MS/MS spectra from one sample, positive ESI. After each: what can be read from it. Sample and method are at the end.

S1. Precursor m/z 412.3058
159.1169 (50, C12H15+), 171.1169 (47, C13H15+), 213.1277 (53, C15H17O+ (C8H25NO4 lost)), 213.1641 (64, C16H21+ (C7H21NO5 lost)), 231.1380 (43), 281.2265 (67, C21H29+ (C2H13NO5 lost)), 323.2369 (124, C23H31O+ (H11NO4 lost)), 341.2476 (999, C23H33O2+ (H9NO3 lost)), 342.2509 (258), 359.2581 (288, C23H35O3+ (2 H2O + NH3 lost)), 360.2615 (79)
-> [M+NH4]+ of C23H38O5; best candidate, uncertain: Norcholic acid, CC(CC(=O)O)C1CCC2C3C(O)CC4CC(O)CCC4(C)C3CC(O)C12C. Class: Steroids and steroid derivatives. Observed at 4.0 min.
Candidates for C23H38O5 [M+NH4]+, with the chance of each: Norcholic acid, CC(CC(=O)O)C1CCC2C3C(O)CC4CC(O)CCC4(C)C3CC(O)C12C: 53%; CC(CCC(=O)O)C1CCC2C1C(O)CC1C2C(O)CC2CC(O)CCC21C: 8%; CC(CCC(=O)O)C1CCC2C3C(O)CC4CC(O)CCC4C3CC(O)C12C: 5%; Noravicholic acid, CC(CC(=O)O)C1C(O)CC2C3C(O)CC4CC(O)CCC4(C)C3CCC21C: 4%; CC(CCC(=O)O)C1C(O)CC2C1CCC1C2C(O)CC2CC(O)CCC21C: 4%; other: 26%

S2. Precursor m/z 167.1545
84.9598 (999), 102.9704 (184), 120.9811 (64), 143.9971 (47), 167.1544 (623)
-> Best ion formula, uncertain: C10H19N2+. The call may need more than this one scan. Some main peaks are unassigned, so the spectrum may be mixed. Observed at 3.7 min.

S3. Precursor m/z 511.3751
76.0396 (232, C2H6NO2+), 158.0812 (186, C7H12NO3+), 159.1169 (98, C12H15+), 209.1329 (200, C16H17+), 213.1641 (114, C16H21+), 227.1432 (176, C16H19O+), 319.2421 (309), 320.2455 (93), 337.2527 (541), 338.2560 (155), 412.2847 (999, C26H38NO3+ (C2H13NO3 lost)), 413.2883 (274), 430.2953 (380, C26H40NO4+ (C2H11NO2 lost)), 431.2990 (120)
-> Likely formula C28H47NO6 ([M+NH4]+, ion C28H51N2O6+). Observed at 3.9 min.
Candidates for C28H47NO6 [M+NH4]+, with the chance of each: CCOC(=O)CNC(=O)CCC(C)C1CCC2C3C(O)CC4CC(O)CCC4(C)C3CC(O)C12C: 30%; other: 70%

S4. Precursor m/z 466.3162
76.0396 (999, C2H6NO2+), 85.0649 (115, C5H9O+), 95.0856 (139, C7H11+), 147.1171 (160, C11H15+), 158.0813 (118, C7H12NO3+), 159.1169 (276, C12H15+), 161.1326 (195, C12H17+), 173.1328 (120, C13H17+), 319.2422 (212, C24H31+ (C2H13NO6 lost)), 337.2528 (393, C24H33O+ (C2H11NO5 lost)), 338.2563 (112), 355.2635 (153, C24H35O2+ (C2H9NO4 lost)), 412.2846 (194, C26H38NO3+ (3 H2O lost)), 430.2953 (221, C26H40NO4+ (2 H2O lost))
-> [M+H]+ of C26H43NO6; best candidate, uncertain: glycocholic acid, CC(CCC(=O)NCC(=O)O)C1CCC2C3C(O)CC4CC(O)CCC4(C)C3CC(O)C12C. Class: Steroids and steroid derivatives. Observed at 3.7 min.
Candidates for C26H43NO6 [M+H]+, with the chance of each: glycocholic acid, CC(CCC(=O)NCC(=O)O)C1CCC2C3C(O)CC4CC(O)CCC4(C)C3CC(O)C12C: 53%; CC(CCC(=O)NCC(=O)O)C1CCC2C3(O)CCC4CC(O)CCC4(C)C3CC(O)C12C: 7%; glycohyocholic acid, CC(CCC(=O)NCC(=O)O)C1CCC2C3C(O)C(O)C4CC(O)CCC4(C)C3CCC12C: 6%; other: 34%

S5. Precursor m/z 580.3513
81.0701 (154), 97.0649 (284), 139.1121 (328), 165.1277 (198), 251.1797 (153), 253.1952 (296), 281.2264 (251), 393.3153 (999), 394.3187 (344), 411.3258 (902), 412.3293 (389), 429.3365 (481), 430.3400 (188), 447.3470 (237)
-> Low-mass fragments fit 165.1277 C11H17O+, 139.1121 C9H15O+, 97.0649 C6H9O+, 81.0701 C6H9+. No confident formula. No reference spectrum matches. Observed at 3.8 min.

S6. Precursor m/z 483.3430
76.0396 (332, C2H6NO2+), 95.0856 (190, C7H11+), 104.1071 (265, C5H14NO+), 107.0856 (217, C8H11+), 126.0222 (742), 158.0812 (228, C7H12NO3+), 161.1324 (233, C12H17+), 209.1328 (283, C16H17+), 227.1431 (191, C16H19O+), 319.2424 (305, C24H31+ (C2H16N2O6 lost)), 337.2527 (542, C24H33O+ (C2H14N2O5 lost)), 412.2847 (999, C26H38NO3+ (H9NO3 lost)), 413.2863 (259), 430.2953 (376, C26H40NO4+ (2 H2O + NH3 lost))
-> [M+NH4]+ of C26H43NO6; probably glycocholic acid, CC(CCC(=O)NCC(=O)O)C1CCC2C3C(O)CC4CC(O)CCC4(C)C3CC(O)C12C or a near isomer. Class: Steroids and steroid derivatives. Observed at 4.0 min.
Candidates for C26H43NO6 [M+NH4]+, with the chance of each: glycohyocholic acid, CC(CCC(=O)NCC(=O)O)C1CCC2C3C(O)C(O)C4CC(O)CCC4(C)C3CCC12C: 15%; CC(CCC(=O)NCC(=O)O)C1CCC2C3(O)CCC4CC(O)CCC4(C)C3CC(O)C12C: 7%; glycocholic acid, CC(CCC(=O)NCC(=O)O)C1CCC2C3C(O)CC4CC(O)CCC4(C)C3CC(O)C12C: 6%; CC(CCC(=O)NCC(=O)O)C1CCC2C3CC(O)C4CC(O)CCC4(C)C3CC(O)C12C: 4%; other: 68%

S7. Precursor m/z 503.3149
121.1014 (106, C9H13+), 126.0222 (380, C2H8NO3S+), 135.1172 (84, C10H15+), 147.1171 (104, C11H15+), 161.1325 (120, C12H17+), 175.1483 (150, C13H19+), 201.1643 (313, C15H21+), 215.1796 (87, C16H23+), 283.2422 (286), 307.2422 (164), 325.2527 (338, C23H33O+ (C2H14N2O5S lost)), 450.2674 (999, C25H40NO4S+ (2 H2O + NH3 lost)), 451.2708 (297), 468.2777 (81, C25H42NO5S+ (H2O + NH3 lost))
-> [M+NH4]+ of C25H43NO6S; best candidate, uncertain: CC(CC(=O)NCCS(=O)(=O)O)C1CCC2C3C(O)CC4CC(O)CCC4(C)C3CCC12C. Class: Steroids and steroid derivatives. Observed at 3.7 min.
Candidates for C25H43NO6S [M+NH4]+, with the chance of each: CC(CC(=O)NCCS(=O)(=O)O)C1CCC2C3C(O)CC4CC(O)CCC4(C)C3CCC12C: 59%; CC(CC(=O)NCCS(=O)(=O)O)C1CCC2C1C(C)CC1C2C(O)CC2CC(O)CCC21C: 8%; other: 33%

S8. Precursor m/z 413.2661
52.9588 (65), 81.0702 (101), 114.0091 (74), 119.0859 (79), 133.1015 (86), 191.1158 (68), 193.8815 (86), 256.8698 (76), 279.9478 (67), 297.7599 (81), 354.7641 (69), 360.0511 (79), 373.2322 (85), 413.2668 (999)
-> Ion formula C24H38NaO4+; adduct and structure open. This ion alone may not settle the call. Observed at 3.8 min.

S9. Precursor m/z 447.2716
76.0396 (64), 95.0855 (32, C7H11+), 158.0812 (51), 159.1169 (35, C12H15+), 199.1485 (42, C15H19+), 209.1325 (41, C16H17+), 213.1642 (44, C16H21+), 227.1430 (37, C16H19O+), 227.1794 (32, C17H23+), 319.2418 (83), 337.2528 (92), 412.2845 (118), 429.2615 (139, C24H38NaO5+ (H2O lost)), 447.2719 (999, precursor)
-> Best ion formula, uncertain: C24H40NaO6+. Class: Steroids and steroid derivatives. Observed at 4.0 min.

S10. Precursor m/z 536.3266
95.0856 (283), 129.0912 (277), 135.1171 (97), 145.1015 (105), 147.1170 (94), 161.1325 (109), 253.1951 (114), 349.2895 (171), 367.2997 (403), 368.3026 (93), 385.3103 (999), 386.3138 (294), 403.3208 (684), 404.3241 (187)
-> Best ion formula, uncertain: C26H50NO8S+. Observed at 3.9 min.

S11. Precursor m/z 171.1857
72.0811 (110, C4H10N+ (C6H13N lost)), 86.0965 (68, C5H12N+ (C5H11N lost)), 89.0710 (50), 100.1121 (999, C6H14N+ (C4H9N lost)), 101.1156 (62), 113.1074 (168, C6H13N2+ (C4H10 lost)), 128.1435 (71, C8H18N+ (C2H5N lost)), 142.1467 (604), 143.1498 (47), 171.1857 (130, precursor)
-> Likely formula C10H22N2 ([M+H]+, ion C10H23N2+). Observed at 3.7 min.
Candidates for C10H22N2 [M+H]+, with the chance of each: N,N,N',N'-tetraethylethene-1,2-diamine, CCN(C=CN(CC)CC)CC: 17%; other: 83%

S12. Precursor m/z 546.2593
122.0273 (999), 126.0223 (190), 134.0967 (185, C9H12N+), 147.0444 (954, C9H7O2+), 147.1172 (109, C11H15+), 148.0476 (117), 159.1170 (90, C12H15+), 197.0815 (620, C10H13O4+), 204.1021 (244, C12H14NO2+), 219.1498 (185, C13H19N2O+), 337.2523 (236), 355.2631 (112), 364.2022 (150, C22H26N3O2+ (C9H10O4 lost)), 382.2127 (344, C22H28N3O3+ (C9H8O3 lost))
-> Best ion formula, uncertain: C31H36N3O6+. A better scan would help confirm this. Observed at 3.6 min.

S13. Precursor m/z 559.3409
55.0548 (93, C4H7+), 83.0857 (198, C6H11+), 126.0223 (379, C2H8NO3S+), 145.1015 (155, C11H13+), 159.1171 (135, C12H15+), 225.1639 (112, C17H21+), 234.0796 (190, C9H16NO4S+), 253.1952 (999, C19H25+), 254.1997 (162), 271.2057 (268, C19H27O+), 272.2095 (107), 363.2687 (167), 488.2829 (359, C28H42NO4S+ (H9NO3 lost)), 506.2962 (147, C28H44NO5S+ (2 H2O + NH3 lost))
-> Likely formula C28H47NO7S ([M+NH4]+, ion C28H51N2O7S+). Observed at 3.9 min.
Candidates for C28H47NO7S [M+NH4]+, with the chance of each: CC(C=CC(C)C1CCC2C3C(O)CC4CC(O)CCC4(C)C3CC(O)C12C)C(=O)NCCS(=O)(=O)O (in silico): 17%; other: 83%

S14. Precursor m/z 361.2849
67.0546 (202, C5H7+), 72.0811 (493, C4H10N+), 81.0700 (210, C6H9+), 93.0701 (135, C7H9+), 95.0856 (189, C7H11+), 151.0756 (137, C9H11O2+), 171.1171 (194, C13H15+ (C9H22N2O2 lost)), 273.1855 (162, C18H25O2+ (C4H12N2 lost)), 290.2118 (137, C18H28NO2+ (C4H9N lost)), 324.2403 (173), 342.2512 (999), 343.2535 (469), 344.2584 (333), 361.2849 (640, precursor)
-> Best ion formula, uncertain: C22H37N2O2+. Observed at 3.9 min.

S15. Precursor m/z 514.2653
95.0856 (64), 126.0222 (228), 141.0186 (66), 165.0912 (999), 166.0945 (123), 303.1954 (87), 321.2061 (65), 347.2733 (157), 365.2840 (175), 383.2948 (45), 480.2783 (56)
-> Low-mass fragments fit 141.0186 C6H5O4+, 95.0856 C7H11+. No confident formula. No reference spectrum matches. Observed at 3.9 min.

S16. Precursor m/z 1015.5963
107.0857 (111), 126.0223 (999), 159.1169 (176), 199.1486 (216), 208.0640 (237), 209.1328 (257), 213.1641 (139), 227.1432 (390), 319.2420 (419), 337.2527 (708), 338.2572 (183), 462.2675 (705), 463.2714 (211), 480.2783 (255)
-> Low-mass fragments fit 159.1169 C12H15+, 107.0857 C8H11+. No confident formula. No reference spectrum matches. Observed at 3.7 min.

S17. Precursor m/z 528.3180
111.0806 (235, C7H11O+), 126.0222 (188), 147.1171 (97, C11H15+), 159.1169 (90, C12H15+), 271.2055 (221, C19H27O+), 281.2265 (407, C21H29+), 282.2297 (82), 299.2369 (999, C21H31O+), 300.2402 (252), 317.2475 (712, C21H33O2+), 318.2513 (173), 335.2577 (190, C21H35O3+ (C6H11NO6 lost)), 351.2312 (136, C24H31O2+ (C3H15NO7 lost)), 369.2425 (90, C24H33O3+ (C3H13NO6 lost))
-> Likely formula C27H42O9 ([M+NH4]+, ion C27H46NO9+). A better scan would help confirm this. Observed at 3.8 min.

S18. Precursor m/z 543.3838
98.0602 (151, C5H8NO+), 108.0479 (999, C3H10NOS+), 126.0916 (62, C7H12NO+), 319.2420 (228, C16H35N2O2S+), 337.2527 (369, C16H37N2O3S+), 338.2560 (87), 380.2950 (448, C26H38NO+ (C3H17NO4S lost)), 381.2983 (128), 398.3057 (142, C26H40NO2+ (C3H15NO3S lost)), 444.2933 (309, C27H42NO2S+ (C2H13NO3 lost)), 445.2968 (88), 462.3039 (163, C27H44NO3S+ (C2H11NO2 lost)), 480.3141 (106, C27H46NO4S+ (C2H9NO lost)), 498.3248 (95, C27H48NO5S+ (C2H7N lost))
-> Best ion formula, uncertain: C29H55N2O5S+. The call may need more than this one scan. Observed at 3.8 min.

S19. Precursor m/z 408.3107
107.0856 (53, C8H11+), 119.0858 (48, C9H11+), 133.1015 (50, C10H13+), 145.1015 (57, C11H13+), 159.1169 (78, C12H15+), 199.1486 (47, C15H19+), 213.1642 (98, C16H21+ (C8H21NO4 lost)), 241.1952 (49), 337.2528 (49, C24H33O+ (H9NO3 lost)), 353.2477 (51), 355.2634 (999, C24H35O2+ (2 H2O + NH3 lost)), 356.2667 (274), 373.2740 (284, C24H37O3+ (H2O + NH3 lost)), 374.2773 (75)
-> Tentatively 7alpha-hydroxy-3-oxo-5beta-cholan-24-oate, CC(CCC(=O)O)C1CCC2C3C(O)CC4CC(=O)CCC4(C)C3CCC12C or a related isomer (C24H38O4, [M+NH4]+). Class: Steroids and steroid derivatives. Observed at 3.8 min.
Candidates for C24H38O4 [M+NH4]+, with the chance of each: Apocholic acid, CC(CCC(=O)O)C1CCC2=C3CCC4CC(O)CCC4(C)C3CC(O)C21C: 30%; 7alpha-hydroxy-3-oxo-5beta-cholan-24-oate, CC(CCC(=O)O)C1CCC2C3C(O)CC4CC(=O)CCC4(C)C3CCC12C: 12%; other: 58%

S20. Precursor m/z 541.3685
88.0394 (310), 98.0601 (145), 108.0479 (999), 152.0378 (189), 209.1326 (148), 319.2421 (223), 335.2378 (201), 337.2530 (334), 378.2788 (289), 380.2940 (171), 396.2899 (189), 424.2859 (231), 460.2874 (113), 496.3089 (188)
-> Low-mass fragments fit 98.0601 C5H8NO+, 88.0394 C3H6NO2+. Ranked ion formulas (unconfirmed): C29H53N2O5S+ (91% of fragment height). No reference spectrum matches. Observed at 3.7 min.

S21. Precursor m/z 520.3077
57.9228 (16), 86.0965 (54, C5H12N+), 91.8896 (29), 122.0580 (26, C5H9NNaO+), 148.0042 (164, C2H7NNaO3S+), 289.1773 (67, C16H26NaO3+), 357.2403 (75, C21H34NaO3+ (C6H13NO2S lost)), 358.2447 (17), 456.3084 (351, C26H43NNaO4+ (CH4OS lost)), 457.3116 (104), 520.3079 (999, precursor)
-> Likely formula C27H47NO5S ([M+Na]+, ion C27H47NNaO5S+). Class: Steroids and steroid derivatives. Observed at 3.8 min.

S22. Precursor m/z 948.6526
76.0396 (166, C2H6NO2+), 158.0813 (149, C7H12NO3+), 209.1329 (139, C16H17+), 227.1431 (134, C16H19O+), 319.2422 (276, C24H31+), 337.2527 (530, C24H33O+), 338.2561 (130), 412.2848 (999, C26H38NO3+), 413.2882 (251), 430.2954 (543, C26H40NO4+), 431.2989 (151), 448.3059 (275, C26H42NO5+), 466.3165 (372, C26H44NO6+), 467.3199 (97)
-> [2M+NH4]+ of C26H43NO6; best candidate, uncertain: glycocholic acid, CC(CCC(=O)NCC(=O)O)C1CCC2C3C(O)CC4CC(O)CCC4(C)C3CC(O)C12C. Class: Steroids and steroid derivatives. This ion alone may not settle the call. Observed at 3.9 min.

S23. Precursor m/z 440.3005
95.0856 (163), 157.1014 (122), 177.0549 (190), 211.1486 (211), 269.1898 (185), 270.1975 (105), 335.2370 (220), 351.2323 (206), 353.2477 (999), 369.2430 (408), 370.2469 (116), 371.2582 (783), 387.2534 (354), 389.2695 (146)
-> Likely formula C24H38O6 ([M+NH4]+, ion C24H42NO6+). Observed at 3.6 min.

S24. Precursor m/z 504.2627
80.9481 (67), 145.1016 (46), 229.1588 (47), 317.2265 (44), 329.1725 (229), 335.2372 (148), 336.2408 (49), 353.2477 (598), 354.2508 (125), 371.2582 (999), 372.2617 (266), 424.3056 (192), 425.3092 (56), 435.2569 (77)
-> Likely formula C24H38O8S ([M+NH4]+, ion C24H42NO8S+). Observed at 3.7 min.

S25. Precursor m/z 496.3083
90.0550 (126, C3H8NO2+), 98.0601 (175, C5H8NO+), 106.0500 (106, C3H8NO3+), 108.0479 (999, C3H10NOS+), 124.0430 (243, C3H10NO2S+), 126.0223 (123, C2H8NO3S+), 209.1329 (109, C16H17+), 227.1431 (120, C16H19O+), 319.2424 (228, C24H31+ (C3H15NO5S lost)), 337.2527 (397, C24H33O+ (C3H13NO4S lost)), 378.2791 (97, C26H36NO+ (CH10O4S lost)), 380.2950 (322, C26H38NO+ (CH8O4S lost)), 398.3056 (98, C26H40NO2+ (CH6O3S lost)), 444.2910 (117)
-> [M+H]+ of C27H45NO5S; best candidate, uncertain: CC(CCC(=O)NCCS(C)=O)C1CCC2C3C(=O)CC4CC(O)CCC4(C)C3CC(O)C12C. A better scan would help confirm this. Observed at 3.7 min.
Candidates for C27H45NO5S [M+H]+, with the chance of each: CC(CCC(=O)NCCS(C)=O)C1CCC2C3C(=O)CC4CC(O)CCC4(C)C3CC(O)C12C: 52%; other: 48%

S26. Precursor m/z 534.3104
83.0493 (138, C5H7O+), 95.0855 (314, C7H11+), 111.0806 (335, C7H11O+), 126.0223 (333, C2H8NO3S+), 251.1797 (138, C19H23+), 253.1949 (289, C19H25+), 271.2055 (220, C19H27O+), 307.2423 (206, C23H31+), 347.2733 (727), 348.2769 (209), 365.2840 (999), 366.2874 (345), 383.2944 (420), 401.3047 (135)
-> Ion formula C26H48NO8S+; adduct and structure open. This ion alone may not settle the call. Observed at 3.9 min.

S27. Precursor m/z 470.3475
81.0701 (58, C6H9+), 91.8892 (56), 211.1483 (57, C16H19+), 243.1380 (61, C16H19O2+), 253.1592 (56, C18H21O+), 253.1958 (65, C19H25+), 255.2109 (106, C19H27+), 271.1694 (130), 335.2376 (100), 353.2477 (999, C24H33O2+ (C2H15NO4 lost)), 354.2509 (318), 371.2582 (625, C24H35O3+ (C2H13NO3 lost)), 372.2612 (224), 389.2693 (154, C24H37O4+ (C2H11NO2 lost))
-> Likely formula C26H44O6 ([M+NH4]+, ion C26H48NO6+). Observed at 3.9 min.

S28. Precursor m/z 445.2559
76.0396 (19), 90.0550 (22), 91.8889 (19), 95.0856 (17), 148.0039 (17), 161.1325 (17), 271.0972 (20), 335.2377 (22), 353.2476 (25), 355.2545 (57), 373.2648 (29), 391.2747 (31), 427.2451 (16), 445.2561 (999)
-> Best ion formula, uncertain: C24H38NaO6+. Observed at 3.7 min.

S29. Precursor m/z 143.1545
72.0811 (283, C4H10N+ (C4H9N lost)), 84.9598 (428), 85.0761 (79, C4H9N2+ (C4H10 lost)), 98.0603 (52), 98.0965 (57, C6H12N+ (C2H7N lost)), 100.1122 (862, C6H14N+ (C2H5N lost)), 101.1156 (41), 102.9704 (68), 113.1074 (42, C6H13N2+ (C2H6 lost)), 114.1154 (999), 115.1187 (69), 120.0239 (89), 121.9664 (133), 143.1546 (165, precursor)
-> Likely formula C8H18N2 ([M+H]+, ion C8H19N2+). Observed at 3.7 min.

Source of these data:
Organism or sample type: Mus musculus
Acquired on: Q Exactive
Material: feces
Study: Mono-Colonized GF Reporter Mice
